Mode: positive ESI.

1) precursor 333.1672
STRONG, 40-100%	333.167 [precursor]
MEDIUM, 10-40%	81.070 [C6H9+],95.085 [C7H11+]
WEAK, 0-10%	67.055 [C5H7+],93.070 [C7H9+],107.085 [C8H11+],109.065 [C7H9O+],135.117 [C10H15+],137.096 [C9H13O+],145.101 [C11H13+],147.117 [C11H15+],149.096 [C10H13O+],161.096 [C11H13O+],189.128 [C13H17O+]
ID: Best ion formula, uncertain: C17H26NaO5+. Confidence 0.56. Observed at 263 s.

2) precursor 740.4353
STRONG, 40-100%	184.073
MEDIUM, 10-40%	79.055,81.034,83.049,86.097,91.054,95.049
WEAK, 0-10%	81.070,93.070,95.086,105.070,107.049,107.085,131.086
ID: Small ions: 131.086 C10H11+, 107.085 C8H11+, 107.049 C7H7O+, 105.070 C8H9+, 95.086 C7H11+, 95.049 C6H7O+, 93.070 C7H9+, 91.054 C7H7+, 86.097 C5H12N+, 83.049 C5H7O+, 81.070 C6H9+, 81.034 C5H5O+, 79.055 C6H7+. Candidate ion formulas, none certain: C42H62NO10+, score 0.33. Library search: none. Observed at 264 s.

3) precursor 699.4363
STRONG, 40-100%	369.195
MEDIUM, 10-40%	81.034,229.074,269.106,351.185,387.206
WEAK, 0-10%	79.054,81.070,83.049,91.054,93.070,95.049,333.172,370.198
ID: Small ions: 95.049 C6H7O+, 93.070 C7H9+, 91.054 C7H7+, 83.049 C5H7O+, 81.070 C6H9+, 81.034 C5H5O+, 79.054 C6H7+. No formula scored well. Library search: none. Observed at 264 s.

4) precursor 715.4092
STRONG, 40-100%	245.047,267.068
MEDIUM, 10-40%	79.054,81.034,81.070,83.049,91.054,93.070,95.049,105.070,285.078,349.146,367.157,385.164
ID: Small ions: 105.070 C8H9+, 95.049 C6H7O+, 93.070 C7H9+, 91.054 C7H7+, 83.049 C5H7O+, 81.070 C6H9+, 81.034 C5H5O+, 79.054 C6H7+. No formula scored well. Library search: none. Observed at 264 s.

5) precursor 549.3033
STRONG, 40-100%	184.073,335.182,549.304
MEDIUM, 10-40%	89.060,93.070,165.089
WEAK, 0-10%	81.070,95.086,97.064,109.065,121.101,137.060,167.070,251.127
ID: Small ions: 121.101 C9H13+, 109.065 C7H9O+, 95.086 C7H11+, 93.070 C7H9+, 89.060 C4H9O2+, 81.070 C6H9+. Possible markers: 89.060 (polyethylene glycol unit). Candidate ion formulas, none certain: C28H46NaO9+, score 0.11. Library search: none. Observed at 265 s.

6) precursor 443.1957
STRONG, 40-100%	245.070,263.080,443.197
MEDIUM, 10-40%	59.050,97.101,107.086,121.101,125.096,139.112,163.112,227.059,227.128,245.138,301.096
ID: Small ions: 163.112 C11H15O+, 139.112 C9H15O+, 125.096 C8H13O+, 121.101 C9H13+, 107.086 C8H11+, 97.101 C7H13+, 59.050 C3H7O+. Candidate ion formulas, none certain: C19H31N4O6S+, score 0.17. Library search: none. Observed at 265 s.

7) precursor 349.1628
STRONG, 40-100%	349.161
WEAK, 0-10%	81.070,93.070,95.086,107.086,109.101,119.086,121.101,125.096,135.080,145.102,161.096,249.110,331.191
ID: Small ions: 145.102 C11H13+, 135.080 C9H11O+, 125.096 C8H13O+, 121.101 C9H13+, 119.086 C9H11+, 109.101 C8H13+, 107.086 C8H11+, 95.086 C7H11+, 93.070 C7H9+, 81.070 C6H9+. No formula scored well. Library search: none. Observed at 266 s.

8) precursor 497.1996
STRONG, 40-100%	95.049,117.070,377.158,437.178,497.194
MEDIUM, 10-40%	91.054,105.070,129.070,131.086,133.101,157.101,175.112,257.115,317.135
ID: Mass differences fit C2H4O2 to 437.178. Small ions: 157.101 C12H13+, 133.101 C10H13+, 131.086 C10H11+, 129.070 C10H9+, 117.070 C9H9+, 105.070 C8H9+, 95.049 C6H7O+, 91.054 C7H7+. Possible markers: 91.054 (benzyl or tropylium). Candidate ion formulas, none certain: C22H34NaO11+, score 0.37. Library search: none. Observed at 266 s.

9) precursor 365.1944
STRONG, 40-100%	365.194 [precursor]
MEDIUM, 10-40%	123.042 [C5H8NaO2+]
WEAK, 0-10%	80.023,81.070 [C6H9+],85.065 [C5H9O+],93.070 [C7H9+],99.044 [C5H7O2+],99.080 [C6H11O+],107.086 [C8H11+],109.101 [C8H13+],137.096 [C9H13O+],195.101 [C11H15O3+],305.174 [C16H26NaO4+],347.183 [C18H28NaO5+]
ID: Best ion formula, uncertain: C18H30NaO6+. Confidence 0.72. Observed at 266 s.

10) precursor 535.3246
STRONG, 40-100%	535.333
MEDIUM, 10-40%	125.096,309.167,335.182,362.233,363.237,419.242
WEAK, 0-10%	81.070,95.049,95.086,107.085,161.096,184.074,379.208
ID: Small ions: 125.096 C8H13O+, 107.085 C8H11+, 95.086 C7H11+, 95.049 C6H7O+, 81.070 C6H9+. No formula scored well. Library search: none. Observed at 266 s.

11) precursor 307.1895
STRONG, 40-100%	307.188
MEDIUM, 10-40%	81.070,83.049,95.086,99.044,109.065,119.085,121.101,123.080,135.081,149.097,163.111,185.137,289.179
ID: Mass differences fit H2O to 289.179. Small ions: 149.097 C10H13O+, 135.081 C9H11O+, 123.080 C8H11O+, 121.101 C9H13+, 119.085 C9H11+, 109.065 C7H9O+, 99.044 C5H7O2+, 95.086 C7H11+, 83.049 C5H7O+, 81.070 C6H9+. No formula scored well. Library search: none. Observed at 267 s.

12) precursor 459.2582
STRONG, 40-100%	97.101 [C7H13+],125.096 [C8H13O+],133.101 [C10H13+],151.112 [C10H15O+],189.112 [C9H17O4+]
MEDIUM, 10-40%	83.086 [C6H11+],91.054 [C7H7+],107.086 [C8H11+],109.101 [C8H13+],161.096 [C11H13O+],179.107 [C11H15O2+],215.128 [C11H19O4+],227.128 [C12H19O4+],459.258 [precursor]
ID: Best ion formula, uncertain: C23H39O9+. Confidence 0.83. Observed at 267 s.

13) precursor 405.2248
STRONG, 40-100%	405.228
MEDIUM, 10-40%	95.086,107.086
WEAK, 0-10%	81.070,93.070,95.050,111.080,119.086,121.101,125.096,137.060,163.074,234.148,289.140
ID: Small ions: 137.060 C8H9O2+, 125.096 C8H13O+, 121.101 C9H13+, 119.086 C9H11+, 111.080 C7H11O+, 107.086 C8H11+, 95.086 C7H11+, 95.050 C6H7O+, 93.070 C7H9+, 81.070 C6H9+. No formula scored well. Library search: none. Observed at 267 s.

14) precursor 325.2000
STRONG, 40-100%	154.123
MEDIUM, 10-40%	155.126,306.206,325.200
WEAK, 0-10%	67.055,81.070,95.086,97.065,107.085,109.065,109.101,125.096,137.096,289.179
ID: The ion is C18H29O5+. This scan alone may not settle the call. Some main peaks are unassigned, so the spectrum may be mixed. Observed at 267 s.

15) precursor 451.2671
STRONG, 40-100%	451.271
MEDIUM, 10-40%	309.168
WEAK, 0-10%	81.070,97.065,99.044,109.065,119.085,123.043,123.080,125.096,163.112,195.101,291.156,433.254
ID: Small ions: 163.112 C11H15O+, 125.096 C8H13O+, 123.080 C8H11O+, 119.085 C9H11+, 109.065 C7H9O+, 99.044 C5H7O2+, 97.065 C6H9O+, 81.070 C6H9+. No formula scored well. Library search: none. Observed at 268 s.

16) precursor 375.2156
STRONG, 40-100%	375.217 [precursor]
MEDIUM, 10-40%	81.070 [C6H9+],97.064 [C6H9O+],99.044 [C5H7O2+],107.086 [C8H11+],109.065 [C7H9O+],125.096 [C8H13O+],161.096 [C11H13O+],163.112 [C11H15O+],205.123 [C13H17O2+],233.079 [C11H14NaO4+]
WEAK, 0-10%	119.085 [C9H11+],145.102 [C11H13+],149.096 [C10H13O+]
ID: Best ion formula, uncertain: C20H32NaO5+. This scan alone may not settle the call. Confidence 0.70. Observed at 268 s.
Structure candidates for C20H32O5 [M+Na]+, most likely first: Thromboxane A2, CCCCCC(O)C=CC1OC2CC(O2)C1CC=CCCCC(=O)O: 0.21; Sterebin B, CC(=O)C=CC1C(C)(O)C(O)C(OC(C)=O)C2C(C)(C)CCCC21C: 0.03; something else: 0.76

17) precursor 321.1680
STRONG, 40-100%	321.168 [precursor]
MEDIUM, 10-40%	303.158,304.191
WEAK, 0-10%	81.070 [C6H9+],93.070 [C7H9+],95.086 [C7H11+],99.044 [C5H7O2+],105.070 [C8H9+],107.086 [C8H11+],109.065 [C7H9O+],119.086 [C9H11+],121.101 [C9H13+],149.096 [C10H13O+],303.195
ID: Best ion formula, uncertain: C16H26NaO5+. Confidence 0.51. Observed at 269 s.

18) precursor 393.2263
STRONG, 40-100%	393.226 [precursor]
MEDIUM, 10-40%	71.049 [C4H7O+],93.070 [C7H9+],95.086 [C7H11+],99.044 [C5H7O2+],107.086 [C8H11+],109.065 [C7H9O+],121.101 [C9H13+],123.081 [C8H11O+],125.097 [C8H13O+],127.112 [C8H15O+],135.081 [C9H11O+],159.117 [C12H15+],205.084 [C10H14NaO3+]
ID: Best ion formula, uncertain: C20H34NaO6+. Confidence 0.63. Observed at 269 s.

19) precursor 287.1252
STRONG, 40-100%	287.125 [precursor]
MEDIUM, 10-40%	269.154
WEAK, 0-10%	57.070 [C4H9+],69.070 [C5H9+],79.054 [C6H7+],81.070 [C6H9+],95.086 [C7H11+],107.086 [C8H11+],121.101 [C9H13+],135.117 [C10H15+],145.101 [C11H13+],159.118 [C12H15+],161.096 [C11H13O+],175.016
ID: Best ion formula, uncertain: C15H20NaO4+. Confidence 0.59. Observed at 270 s.

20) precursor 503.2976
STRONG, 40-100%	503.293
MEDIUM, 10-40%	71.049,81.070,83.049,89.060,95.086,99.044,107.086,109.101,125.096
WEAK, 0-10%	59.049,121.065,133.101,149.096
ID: Small ions: 133.101 C10H13+, 125.096 C8H13O+, 121.065 C8H9O+, 109.101 C8H13+, 107.086 C8H11+, 99.044 C5H7O2+, 95.086 C7H11+, 89.060 C4H9O2+, 83.049 C5H7O+, 81.070 C6H9+, 71.049 C4H7O+, 59.049 C3H7O+. Possible markers: 89.060 (polyethylene glycol unit). Candidate ion formulas, none certain: C29H43O7+, score 0.13; C27H44NaO7+, score 0.12. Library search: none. Observed at 270 s.

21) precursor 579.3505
STRONG, 40-100%	579.353 [precursor]
MEDIUM, 10-40%	81.034 [C5H5O+],93.070 [C7H9+]
WEAK, 0-10%	83.049 [C5H7O+],104.107,107.086 [C8H11+],125.096 [C8H13O+],133.101 [C10H13+],135.080 [C9H11O+],147.117 [C11H15+],161.097 [C11H13O+],165.091 [C10H13O2+],437.253 [C24H37O7+],463.268 [C26H39O7+]
ID: Best ion formula, uncertain: C32H51O9+. This scan alone may not settle the call. Confidence 0.55. Observed at 270 s.

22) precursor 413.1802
STRONG, 40-100%	95.086 [C7H11+],97.101 [C7H13+],123.080 [C8H11O+],125.096 [C8H13O+],149.060 [C9H9O2+]
MEDIUM, 10-40%	81.070 [C6H9+],83.086 [C6H11+],89.060 [C4H9O2+],109.102 [C8H13+],111.080 [C7H11O+],137.096 [C9H13O+],151.075 [C9H11O2+],189.112 [C9H17O4+],227.128 [C12H19O4+]
ID: Likely formula C20H28O9 ([M+H]+, ion C20H29O9+). This scan alone may not settle the call. Confidence 0.77. Observed at 271 s.

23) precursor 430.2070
STRONG, 40-100%	119.086 [C9H11+],149.060 [C9H9O2+]
MEDIUM, 10-40%	81.070 [C6H9+],89.060 [C4H9O2+],95.086 [C7H11+],97.101 [C7H13+],107.086 [C8H11+],117.070 [C9H9+],121.101 [C9H13+],125.096 [C8H13O+],135.080 [C9H11O+],189.112 [C9H17O4+]
WEAK, 0-10%	67.055 [C5H7+],109.065 [C7H9O+]
ID: Likely formula C20H28O9 ([M+NH4]+, ion C20H32NO9+). This scan alone may not settle the call. Confidence 0.89. Observed at 271 s.

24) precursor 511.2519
STRONG, 40-100%	511.251 [precursor]
MEDIUM, 10-40%	89.060 [C4H9O2+],125.096 [C8H13O+],267.122
WEAK, 0-10%	59.050 [C3H7O+],81.070 [C6H9+],83.049 [C5H7O+],93.070 [C7H9+],95.086 [C7H11+],99.044 [C5H7O2+],107.086 [C8H11+],121.065 [C8H9O+],133.102 [C10H13+],163.112 [C11H15O+]
ID: Best ion formula, uncertain: C24H40NaO10+. This ion alone may not settle the call. Confidence 0.60. Observed at 271 s.

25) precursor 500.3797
STRONG, 40-100%	59.050 [C3H7O+]
MEDIUM, 10-40%	117.091 [C6H13O2+],175.133 [C9H19O3+]
WEAK, 0-10%	57.034 [C3H5O+],99.081,115.075 [C6H11O2+],233.175
ID: [M+NH4]+ of C24H50O9, probably PPG (8), CC(O)COC(C)COC(C)COC(C)COC(C)COC(C)COC(C)COC(C)CO. Confidence 0.72. Observed at 273 s.
Structure candidates for C24H50O9 [M+NH4]+, most likely first: PPG (8), CC(O)COC(C)COC(C)COC(C)COC(C)COC(C)COC(C)COC(C)CO: 0.72; CC(O)COC(C)COC(C)COC(C)COCC(C)OCC(C)OCC(C)OCC(C)O: 0.06; something else: 0.22

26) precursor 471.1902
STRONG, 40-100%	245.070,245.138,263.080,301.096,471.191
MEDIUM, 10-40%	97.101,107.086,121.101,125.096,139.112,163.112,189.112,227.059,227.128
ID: Small ions: 163.112 C11H15O+, 139.112 C9H15O+, 125.096 C8H13O+, 121.101 C9H13+, 107.086 C8H11+, 97.101 C7H13+. Candidate ion formulas, none certain: C20H31N4O7S+, score 0.11. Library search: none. Observed at 273 s.

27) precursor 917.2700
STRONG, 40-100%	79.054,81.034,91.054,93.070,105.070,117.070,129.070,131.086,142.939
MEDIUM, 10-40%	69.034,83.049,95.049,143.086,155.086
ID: Small ions: 155.086 C12H11+, 143.086 C11H11+, 131.086 C10H11+, 129.070 C10H9+, 117.070 C9H9+, 105.070 C8H9+, 95.049 C6H7O+, 93.070 C7H9+, 91.054 C7H7+, 83.049 C5H7O+, 81.034 C5H5O+, 79.054 C6H7+, 69.034 C4H5O+. Possible markers: 91.054 (benzyl or tropylium). No formula scored well. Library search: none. Observed at 273 s.

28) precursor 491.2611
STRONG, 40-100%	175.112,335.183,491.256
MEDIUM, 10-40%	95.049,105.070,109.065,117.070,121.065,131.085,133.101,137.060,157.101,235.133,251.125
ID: Candidate ion formulas, none certain: C25H40NaO8+, score 0.56. Top candidate: [M+Na]+ of C25H40O8. If C25H40NaO8+: fragments: 335.183 C17H28NaO5+, 251.125 C12H20NaO4+, 235.133 C14H19O3+, 175.112 C12H15O+, 157.101 C12H13+, 137.060 C8H9O2+, 133.101 C10H13+, 131.085 C10H11+, 121.065 C8H9O+, 117.070 C9H9+, 109.065 C7H9O+, 105.070 C8H9+, 95.049 C6H7O+. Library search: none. Observed at 274 s.

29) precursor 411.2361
STRONG, 40-100%	411.237 [precursor]
MEDIUM, 10-40%	79.054 [C6H7+],81.070 [C6H9+],83.086 [C6H11+],95.086 [C7H11+],97.101 [C7H13+],99.044 [C5H7O2+],107.086 [C8H11+],121.101 [C9H13+],125.096 [C8H13O+],131.085 [C10H11+],149.096 [C10H13O+],213.113 [C11H17O4+]
WEAK, 0-10%	93.070 [C7H9+]
ID: Best ion formula, uncertain: C22H35O7+. This ion alone may not settle the call. Confidence 0.74. Observed at 274 s.

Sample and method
Mass spectrometer: Q Exactive
Run type: blank
Method: C18 RP-UHPLC Q Exactive positive
Project: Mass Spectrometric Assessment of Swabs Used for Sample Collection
Tags: Swab, metabolomics, GNPS, feces
